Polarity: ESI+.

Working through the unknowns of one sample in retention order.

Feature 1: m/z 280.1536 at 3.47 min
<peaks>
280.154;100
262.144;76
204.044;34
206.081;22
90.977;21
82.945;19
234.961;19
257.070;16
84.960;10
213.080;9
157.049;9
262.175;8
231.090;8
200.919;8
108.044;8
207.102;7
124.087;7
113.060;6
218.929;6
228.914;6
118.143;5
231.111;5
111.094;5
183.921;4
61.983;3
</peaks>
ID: Mass differences fit H2O to 262.144. Fragments with one fitting formula: 124.087 C6H10N3+, 113.060 C6H9O2+, 108.044 C6H6NO+.

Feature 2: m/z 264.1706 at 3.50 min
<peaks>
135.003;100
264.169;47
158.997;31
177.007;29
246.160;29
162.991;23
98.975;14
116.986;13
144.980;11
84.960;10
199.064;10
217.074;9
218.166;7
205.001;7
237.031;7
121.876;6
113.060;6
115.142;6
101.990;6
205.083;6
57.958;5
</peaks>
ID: Mass differences fit H2O to 246.160. Fragments with one fitting formula: 113.060 C6H9O2+.

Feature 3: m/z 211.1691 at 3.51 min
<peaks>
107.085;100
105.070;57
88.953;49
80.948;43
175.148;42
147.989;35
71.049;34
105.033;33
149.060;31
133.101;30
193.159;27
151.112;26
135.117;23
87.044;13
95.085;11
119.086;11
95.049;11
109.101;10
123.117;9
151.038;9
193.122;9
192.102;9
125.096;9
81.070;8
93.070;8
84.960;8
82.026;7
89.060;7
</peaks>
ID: Ion C13H23O2+, likely [M+H]+ of C13H22O2; structure open.
Possible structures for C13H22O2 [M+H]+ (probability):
C=C1CCC(O)C(C)(C)C1CCC(C)=O 7%
CC(=O)CCC=C(C)CCC(=O)C(C)C (in silico) 6%
4-(4-hydroxy-2,6,6-trimethylcyclohexen-1-yl)butan-2-one, CC(=O)CCC1=C(C)CC(O)CC1(C)C 4%
not listed 83%
Fragment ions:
193.159 C13H21O+ (loss of H2O)
175.148 C13H19+ (loss of 2 H2O)
151.112 C10H15O+ (loss of C3H8O)
135.117 C10H15+ (loss of C3H8O2)
133.101 C10H13+ (loss of C3H10O2)
125.096 C8H13O+ (loss of C5H10O)
123.117 C9H15+ (loss of C4H8O2)
109.101 C8H13+ (loss of C5H10O2)
107.085 C8H11+ (loss of C5H12O2)
105.070 C8H9+ (loss of C5H14O2)
95.085 C7H11+ (loss of C6H12O2)
95.049 C6H7O+ (loss of C7H16O)
93.070 C7H9+ (loss of C6H14O2)
87.044 C4H7O2+ (loss of C9H16)
81.070 C6H9+ (loss of C7H14O2)
71.049 C4H7O+ (loss of C9H16O)

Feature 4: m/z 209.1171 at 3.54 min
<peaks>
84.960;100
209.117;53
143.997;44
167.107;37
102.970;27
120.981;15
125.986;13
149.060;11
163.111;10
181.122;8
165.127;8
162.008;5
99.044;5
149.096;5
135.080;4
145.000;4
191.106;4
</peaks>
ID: Composition C12H17O3+; not identified further. This scan alone may not settle the call. Some main peaks are unassigned, so the spectrum may be mixed.

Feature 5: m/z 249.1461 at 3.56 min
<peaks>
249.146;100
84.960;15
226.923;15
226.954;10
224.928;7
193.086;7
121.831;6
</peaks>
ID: Likely inorganic or metal-containing ion. This scan alone may not settle the call.

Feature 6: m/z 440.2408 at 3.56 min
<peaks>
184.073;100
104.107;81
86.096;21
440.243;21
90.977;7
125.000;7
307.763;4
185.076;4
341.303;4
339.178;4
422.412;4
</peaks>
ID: A weak lead: PC 11:0, C19H38NO8P, [M+H]+.
Fragment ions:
440.243 precursor
184.073 C5H15NO4P+
125.000 C2H6O4P+
104.107 C5H14NO+
86.096 C5H12N+

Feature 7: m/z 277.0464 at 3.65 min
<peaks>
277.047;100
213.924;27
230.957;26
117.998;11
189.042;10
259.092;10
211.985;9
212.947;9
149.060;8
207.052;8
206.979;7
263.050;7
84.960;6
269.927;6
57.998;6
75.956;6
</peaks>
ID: Likely inorganic or metal-containing ion. This scan alone may not settle the call.

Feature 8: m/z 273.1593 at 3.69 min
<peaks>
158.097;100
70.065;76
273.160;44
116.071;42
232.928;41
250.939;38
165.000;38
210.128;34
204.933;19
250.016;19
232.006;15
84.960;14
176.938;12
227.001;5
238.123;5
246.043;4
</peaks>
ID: Best ion formula, uncertain: C16H21N2O2+.
Fragment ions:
273.160 precursor
238.123 C16H16NO+ (loss of H2O + NH3)
210.128 C15H16N+ (loss of CH5NO2)
158.097 C11H12N+ (loss of C5H9NO2)
116.071 C5H10NO2+ (loss of C11H11N)
70.065 C4H8N+

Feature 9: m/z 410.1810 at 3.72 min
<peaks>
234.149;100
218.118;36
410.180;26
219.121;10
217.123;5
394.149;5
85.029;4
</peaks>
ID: Ion C20H28NO8+, likely [M+H]+ of C20H27NO8; structure open.
Fragment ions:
410.180 precursor
394.149 C19H24NO8+ (loss of CH4)
234.149 C14H20NO2+ (loss of C6H8O6)
218.118 C13H16NO2+ (loss of C7H12O6)
217.123 C14H17O2+ (loss of C6H11NO6)
85.029 C4H5O2+

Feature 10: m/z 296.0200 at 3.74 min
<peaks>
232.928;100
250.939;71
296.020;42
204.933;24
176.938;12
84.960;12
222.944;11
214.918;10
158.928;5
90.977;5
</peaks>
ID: Likely inorganic or metal-containing ion.

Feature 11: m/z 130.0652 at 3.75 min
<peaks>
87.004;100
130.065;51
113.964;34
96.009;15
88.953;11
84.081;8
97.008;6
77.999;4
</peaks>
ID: Best ion formula, uncertain: C9H8N+. Possibly formed in the source. Some main peaks are unassigned, so the spectrum may be mixed.

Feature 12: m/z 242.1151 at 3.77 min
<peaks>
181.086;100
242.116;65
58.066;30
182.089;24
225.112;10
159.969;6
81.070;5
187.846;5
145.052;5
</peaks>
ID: Best ion formula, uncertain: C13H17NNaO2+. This ion alone may not settle the call.
Fragment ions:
242.116 precursor
181.086 C11H12NNa+•
81.070 C6H9+ (loss of C7H8NNaO2)
58.066 C3H8N+ (loss of C10H9NaO2)

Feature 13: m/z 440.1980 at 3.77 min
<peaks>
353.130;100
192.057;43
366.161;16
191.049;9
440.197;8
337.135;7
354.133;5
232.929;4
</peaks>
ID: Tentative formulas, best first: C25H31NO4P+, score 0.34.

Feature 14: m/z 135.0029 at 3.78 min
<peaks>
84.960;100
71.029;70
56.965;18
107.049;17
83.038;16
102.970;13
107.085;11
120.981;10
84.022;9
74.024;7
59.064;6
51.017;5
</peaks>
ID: Not annotated.

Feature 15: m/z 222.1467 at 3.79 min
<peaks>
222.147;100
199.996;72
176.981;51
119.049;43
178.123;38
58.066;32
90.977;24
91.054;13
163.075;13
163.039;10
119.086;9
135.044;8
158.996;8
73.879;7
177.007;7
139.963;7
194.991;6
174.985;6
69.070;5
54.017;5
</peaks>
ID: Best ion formula, uncertain: C11H21NNaO2+. This ion alone may not settle the call.

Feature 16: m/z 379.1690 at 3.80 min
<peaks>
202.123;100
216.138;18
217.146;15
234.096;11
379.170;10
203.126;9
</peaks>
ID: Best ion formula, uncertain: C19H27N2O4S+. This scan alone may not settle the call.
Fragment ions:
379.170 precursor
234.096 C13H16NOS+ (loss of C6H11NO3)
217.146 C14H19NO+•
216.138 C14H18NO+ (loss of C5H9NO3S)
202.123 C13H16NO+ (loss of C6H11NO3S)

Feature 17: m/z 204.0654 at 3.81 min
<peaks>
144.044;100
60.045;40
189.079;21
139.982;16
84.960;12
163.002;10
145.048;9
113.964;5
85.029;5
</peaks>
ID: Ion C11H10NO3+, likely [M+H]+ of C11H9NO3; structure open.
Possible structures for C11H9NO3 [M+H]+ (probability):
COC(=O)C(=O)c1c[nH]c2ccccc12 18%
not listed 82%
Fragment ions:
144.044 C9H6NO+ (loss of C2H4O2)
85.029 C4H5O2+ (loss of C7H5NO)

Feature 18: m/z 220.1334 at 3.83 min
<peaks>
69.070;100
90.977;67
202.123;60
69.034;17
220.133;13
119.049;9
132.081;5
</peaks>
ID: Ion C13H18NO2+, likely [M+H]+ of C13H17NO2; structure open.
Fragment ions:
220.133 precursor
202.123 C13H16NO+ (loss of H2O)
132.081 C9H10N+ (loss of C4H8O2)
119.049 C8H7O+ (loss of C5H11NO)
69.070 C5H9+ (loss of C8H9NO2)
69.034 C4H5O+ (loss of C9H13NO)

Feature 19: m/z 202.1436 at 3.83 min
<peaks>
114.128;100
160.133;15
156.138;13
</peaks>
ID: Likely N-Acetylaminooctanoic acid, CCCCCCC(NC(C)=O)C(=O)O (C10H19NO3, [M+H]+). Class: Carboxylic acids and derivatives.
Possible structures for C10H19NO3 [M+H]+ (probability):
N-Acetylaminooctanoic acid, CCCCCCC(NC(C)=O)C(=O)O 73%
not listed 27%
Fragment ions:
160.133 C8H18NO2+ (loss of C2H2O)
156.138 C9H18NO+ (loss of CH2O2)
114.128 C7H16N+ (loss of C3H4O3)
